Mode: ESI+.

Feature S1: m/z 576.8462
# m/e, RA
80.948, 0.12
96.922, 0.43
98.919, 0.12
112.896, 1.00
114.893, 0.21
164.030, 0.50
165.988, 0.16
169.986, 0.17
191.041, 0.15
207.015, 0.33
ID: Likely inorganic or metal-containing ion. Confidence 0.65. Observed at 0.6 min.

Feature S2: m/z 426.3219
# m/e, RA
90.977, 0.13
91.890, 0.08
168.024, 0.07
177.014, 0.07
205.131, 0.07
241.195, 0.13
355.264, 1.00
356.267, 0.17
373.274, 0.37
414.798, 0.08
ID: [M+NH4]+ of C24H40O5; probably cholic acid, CC(CCC(=O)O)C1CCC2C3C(O)CC4CC(O)CCC4(C)C3CC(O)C12C or a near isomer. Likely class: Steroids and steroid derivatives. Confidence 0.76. Observed at 5.3 min.
Peaks: 355.264 = C24H35O2+; 373.274 = C24H37O3+
Chance of each structure for C24H40O5 [M+NH4]+: 1,3,12-Trihydroxycholan-24-oic acid, CC(CCC(=O)O)C1CCC2C3CCC4CC(O)CC(O)C4(C)C3CC(O)C12C, p=0.05; 1beta,3alpha,7alpha-Trihydroxy-5beta-cholan-24-oic Acid, CC(CCC(=O)O)C1CCC2C3C(O)CC4CC(O)CC(O)C4(C)C3CCC12C, p=0.04; cholic acid, CC(CCC(=O)O)C1CCC2C3C(O)CC4CC(O)CCC4(C)C3CC(O)C12C, p=0.04; not listed, p=0.87

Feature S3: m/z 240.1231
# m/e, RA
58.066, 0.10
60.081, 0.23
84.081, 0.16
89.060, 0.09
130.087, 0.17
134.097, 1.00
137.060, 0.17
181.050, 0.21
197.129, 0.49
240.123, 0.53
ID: Tentative composition C12H18NO4+. Confidence 0.90. Observed at 2.9 min.
Peaks: 58.066 = C3H8N+; 60.081 = C3H10N+; 84.081 = C5H10N+; 89.060 = C4H9O2+; 130.087 = C6H12NO2+; 134.097 = C9H12N+; 137.060 = C8H9O2+; 181.050 = C9H9O4+; 240.123 = precursor

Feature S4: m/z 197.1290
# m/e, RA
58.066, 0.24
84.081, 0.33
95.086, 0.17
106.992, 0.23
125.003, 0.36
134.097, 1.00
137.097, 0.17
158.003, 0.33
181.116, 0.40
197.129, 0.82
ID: Tentative composition C10H17N2O2+. Confidence 0.82. Observed at 3.0 min.
Peaks: 58.066 = C3H8N+; 84.081 = C5H10N+; 95.086 = C7H11+; 134.097 = C9H12N+; 137.097 = C9H13O+; 197.129 = precursor

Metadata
Source: Rattus norvegicus
Acquired on: Q Exactive
Sex: female
Dataset: Nicotine Feeding Response Metabolomics
Accession: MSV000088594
